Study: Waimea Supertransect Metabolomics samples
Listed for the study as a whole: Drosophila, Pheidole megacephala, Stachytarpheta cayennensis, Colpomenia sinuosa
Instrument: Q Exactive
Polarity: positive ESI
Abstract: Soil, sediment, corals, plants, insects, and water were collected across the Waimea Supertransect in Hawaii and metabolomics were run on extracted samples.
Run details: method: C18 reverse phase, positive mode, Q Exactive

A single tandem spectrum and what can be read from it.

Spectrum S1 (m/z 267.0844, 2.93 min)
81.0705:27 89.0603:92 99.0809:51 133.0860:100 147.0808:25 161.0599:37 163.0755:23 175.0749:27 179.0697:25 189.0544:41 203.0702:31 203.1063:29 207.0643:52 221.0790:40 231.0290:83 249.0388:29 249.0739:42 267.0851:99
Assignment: Likely formula C11H16O6 ([M+Na]+, ion C11H16NaO6+). This scan alone may not settle the call.
Assigned peaks: m/z 267.0851 precursor; m/z 249.0739 C11H14NaO5+ (loss of H2O); m/z 221.0790 C10H14NaO4+ (loss of CH2O2); m/z 207.0643 C9H12NaO4+ (loss of C2H4O2); m/z 189.0544 C11H9O3+ (loss of H7NaO3); m/z 175.0749 C11H11O2+ (loss of H5NaO4); m/z 163.0755 C10H11O2+; m/z 161.0599 C10H9O2+; m/z 147.0808 C10H11O+; m/z 133.0860 C6H13O3+; m/z 99.0809 C6H11O+; m/z 89.0603 C4H9O2+; m/z 81.0705 C6H9+
